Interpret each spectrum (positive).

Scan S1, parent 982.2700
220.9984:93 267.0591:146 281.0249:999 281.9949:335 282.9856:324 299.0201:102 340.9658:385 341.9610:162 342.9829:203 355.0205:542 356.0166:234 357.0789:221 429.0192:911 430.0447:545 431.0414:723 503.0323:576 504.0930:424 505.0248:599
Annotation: Reads as siloxane background ion. A better scan would help confirm this. Confidence 0.93. Retention 24.4 min.

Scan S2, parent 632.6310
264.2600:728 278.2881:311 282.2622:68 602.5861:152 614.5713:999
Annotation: The ion is C42H82NO2+. A better scan would help confirm this. Some main peaks are unassigned, so the spectrum may be mixed. Retention 25.0 min.

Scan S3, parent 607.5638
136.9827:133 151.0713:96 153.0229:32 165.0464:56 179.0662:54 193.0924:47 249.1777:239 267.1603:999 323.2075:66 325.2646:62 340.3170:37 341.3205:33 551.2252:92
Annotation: The ion is C39H75O4+. A better scan would help confirm this. Retention 24.8 min.

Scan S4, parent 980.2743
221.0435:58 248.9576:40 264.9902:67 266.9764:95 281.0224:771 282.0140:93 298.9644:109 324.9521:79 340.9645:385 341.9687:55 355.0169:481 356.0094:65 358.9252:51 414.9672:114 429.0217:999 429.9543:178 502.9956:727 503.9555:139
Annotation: Reads as siloxane background ion. A better scan would help confirm this. Confidence 0.93. Retention 24.4 min.

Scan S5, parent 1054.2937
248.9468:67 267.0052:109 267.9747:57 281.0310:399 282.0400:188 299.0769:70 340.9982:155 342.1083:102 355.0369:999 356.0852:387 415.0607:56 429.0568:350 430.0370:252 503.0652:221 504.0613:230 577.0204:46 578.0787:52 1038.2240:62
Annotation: Reads as siloxane background ion. A better scan would help confirm this. Confidence 0.93. Retention 25.0 min.

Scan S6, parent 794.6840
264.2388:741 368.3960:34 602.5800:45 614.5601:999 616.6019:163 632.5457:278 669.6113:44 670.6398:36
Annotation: Ion C48H92NO7+, likely [M+H-H2O]+ of C48H93NO8; structure open. Likely class: Sphingolipids. A better scan would help confirm this. Confidence 0.92. Retention 24.4 min.
Fragment ions: m/z 614.5601 C41H74O3+•; m/z 616.6019 C41H78NO2+; m/z 632.5457 C36H74NO7+

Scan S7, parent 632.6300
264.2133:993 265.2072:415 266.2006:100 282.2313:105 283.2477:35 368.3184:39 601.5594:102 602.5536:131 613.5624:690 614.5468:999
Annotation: The ion is C42H82NO2+. A better scan would help confirm this. Some main peaks are unassigned, so the spectrum may be mixed. Retention 24.2 min.

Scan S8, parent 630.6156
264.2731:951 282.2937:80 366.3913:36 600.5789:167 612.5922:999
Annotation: Best ion formula, uncertain: C42H80NO2+. Another ion of the same compound would help confirm this. Some main peaks are unassigned, so the spectrum may be mixed. Retention 24.2 min.

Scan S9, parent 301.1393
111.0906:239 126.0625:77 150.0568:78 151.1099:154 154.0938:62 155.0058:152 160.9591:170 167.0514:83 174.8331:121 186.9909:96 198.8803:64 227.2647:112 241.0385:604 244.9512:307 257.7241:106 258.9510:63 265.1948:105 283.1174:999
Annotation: The ion is C16H22NaO4+. Another ion of the same compound would help confirm this. Retention 25.0 min.

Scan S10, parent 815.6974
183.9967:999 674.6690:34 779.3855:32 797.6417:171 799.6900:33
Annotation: Best ion formula, uncertain: C47H96N2O6P+. Some main peaks are unassigned, so the spectrum may be mixed. Retention 24.8 min.

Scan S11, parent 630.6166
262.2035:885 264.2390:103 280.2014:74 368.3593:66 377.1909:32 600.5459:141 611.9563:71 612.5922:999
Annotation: Best ion formula, uncertain: C42H80NO2+. A better scan would help confirm this. Some main peaks are unassigned, so the spectrum may be mixed. Retention 24.5 min.

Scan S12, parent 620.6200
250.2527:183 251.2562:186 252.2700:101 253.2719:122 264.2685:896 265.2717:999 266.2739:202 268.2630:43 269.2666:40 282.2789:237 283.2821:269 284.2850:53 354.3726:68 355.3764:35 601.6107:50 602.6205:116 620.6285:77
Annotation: Best ion formula, uncertain: C41H80NO2+. What was isolated is the M+2 isotope of that ion. Retention 24.7 min.

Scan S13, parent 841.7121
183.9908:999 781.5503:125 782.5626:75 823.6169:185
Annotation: Probably SM 44:2;O2, C49H97N2O6P, as [M+H]+. A better scan would help confirm this. Confidence 0.85. Retention 23.9 min.
Fragment ions: m/z 183.9908 C7H5O4P+•

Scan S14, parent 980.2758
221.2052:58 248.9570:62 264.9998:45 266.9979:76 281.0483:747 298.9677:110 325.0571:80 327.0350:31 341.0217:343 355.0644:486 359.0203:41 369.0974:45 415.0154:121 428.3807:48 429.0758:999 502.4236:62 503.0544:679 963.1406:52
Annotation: Reads as siloxane background ion. A better scan would help confirm this. Confidence 0.93. Retention 24.5 min.

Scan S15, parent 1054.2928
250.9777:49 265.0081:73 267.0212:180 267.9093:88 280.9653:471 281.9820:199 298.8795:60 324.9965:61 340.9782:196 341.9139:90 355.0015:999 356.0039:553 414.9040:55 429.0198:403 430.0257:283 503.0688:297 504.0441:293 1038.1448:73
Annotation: Reads as siloxane background ion. A better scan would help confirm this. Confidence 0.93. Retention 24.8 min.

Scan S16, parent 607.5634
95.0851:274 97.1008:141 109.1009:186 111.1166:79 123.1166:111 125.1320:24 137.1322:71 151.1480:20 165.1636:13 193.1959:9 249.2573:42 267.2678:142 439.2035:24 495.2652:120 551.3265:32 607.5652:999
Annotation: The ion is C39H75O4+. Likely class: Glycerolipids. Confidence 1.00. Retention 25.0 min.
Fragment ions: m/z 95.0851 C7H11+; m/z 97.1008 C7H13+; m/z 109.1009 C8H13+; m/z 111.1166 C8H15+; m/z 123.1166 C9H15+; m/z 125.1320 C9H17+; m/z 137.1322 C10H17+; m/z 151.1480 C11H19+; m/z 165.1636 C12H21+; m/z 249.2573 C18H33+; m/z 267.2678 C18H35O+; m/z 607.5652 C39H75O4+ (precursor)

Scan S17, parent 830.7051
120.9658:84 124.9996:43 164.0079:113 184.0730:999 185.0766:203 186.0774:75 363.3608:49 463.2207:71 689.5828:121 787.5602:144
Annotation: Best ion formula, uncertain: C47H97N3O6P+. Another ion of the same compound would help confirm this. Confidence 0.58. Retention 23.8 min.
Fragment ions: m/z 124.9996 C2H6O4P+; m/z 184.0730 C5H15NO4P+; m/z 363.3608 C25H47O+; m/z 689.5828 C40H82O6P+

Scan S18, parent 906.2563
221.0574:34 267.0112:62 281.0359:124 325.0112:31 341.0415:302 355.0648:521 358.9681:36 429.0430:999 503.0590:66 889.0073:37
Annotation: Reads as siloxane background ion. A better scan would help confirm this. Confidence 0.93. Retention 23.9 min.

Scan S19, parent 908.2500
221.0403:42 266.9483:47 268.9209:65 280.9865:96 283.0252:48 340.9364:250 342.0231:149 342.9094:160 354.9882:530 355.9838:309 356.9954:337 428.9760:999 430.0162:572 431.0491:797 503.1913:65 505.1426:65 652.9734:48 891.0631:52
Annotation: Reads as siloxane background ion. A better scan would help confirm this. Confidence 0.93. Retention 24.0 min.

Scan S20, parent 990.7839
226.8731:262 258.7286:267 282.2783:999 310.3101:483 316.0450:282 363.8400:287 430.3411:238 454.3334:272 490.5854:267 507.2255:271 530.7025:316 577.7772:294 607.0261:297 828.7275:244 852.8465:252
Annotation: Best ion formula, uncertain: C59H109NO8P+. Retention 23.8 min.

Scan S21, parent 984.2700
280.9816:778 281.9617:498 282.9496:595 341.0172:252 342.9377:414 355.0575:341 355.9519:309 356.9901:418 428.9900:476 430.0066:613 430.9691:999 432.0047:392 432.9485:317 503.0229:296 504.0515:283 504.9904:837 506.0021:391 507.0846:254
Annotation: Reads as siloxane background ion. A better scan would help confirm this. Confidence 0.93. Retention 24.4 min.

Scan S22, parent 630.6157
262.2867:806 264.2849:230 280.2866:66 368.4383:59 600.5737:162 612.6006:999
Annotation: Best ion formula, uncertain: C42H80NO2+. A better scan would help confirm this. Retention 24.4 min.

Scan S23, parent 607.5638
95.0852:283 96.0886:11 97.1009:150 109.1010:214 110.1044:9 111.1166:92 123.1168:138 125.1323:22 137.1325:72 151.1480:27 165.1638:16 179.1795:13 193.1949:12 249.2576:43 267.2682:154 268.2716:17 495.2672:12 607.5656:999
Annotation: The ion is C39H75O4+. Likely class: Glycerolipids. Confidence 1.00. Retention 24.8 min.
Fragment ions: m/z 95.0852 C7H11+; m/z 97.1009 C7H13+; m/z 109.1010 C8H13+; m/z 111.1166 C8H15+; m/z 123.1168 C9H15+; m/z 125.1323 C9H17+; m/z 137.1325 C10H17+; m/z 151.1480 C11H19+; m/z 165.1638 C12H21+; m/z 179.1795 C13H23+; m/z 193.1949 C14H25+; m/z 249.2576 C18H33+; m/z 267.2682 C18H35O+; m/z 607.5656 C39H75O4+ (precursor)

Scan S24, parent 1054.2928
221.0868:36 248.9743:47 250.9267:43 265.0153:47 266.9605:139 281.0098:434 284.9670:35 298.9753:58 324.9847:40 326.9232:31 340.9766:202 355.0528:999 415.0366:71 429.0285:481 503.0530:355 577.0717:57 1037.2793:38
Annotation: Reads as siloxane background ion. A better scan would help confirm this. Confidence 0.93. Retention 24.8 min.

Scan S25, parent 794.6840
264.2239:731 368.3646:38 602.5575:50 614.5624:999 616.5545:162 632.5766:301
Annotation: The ion is C48H92NO7+. A better scan would help confirm this. Retention 24.2 min.

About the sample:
Source: Homo sapiens
MS platform: LTQ Velos ETD
Clinical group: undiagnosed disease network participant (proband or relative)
Method: LC-MS/MS lipidomics, positive mode
Material: blood plasma
Title: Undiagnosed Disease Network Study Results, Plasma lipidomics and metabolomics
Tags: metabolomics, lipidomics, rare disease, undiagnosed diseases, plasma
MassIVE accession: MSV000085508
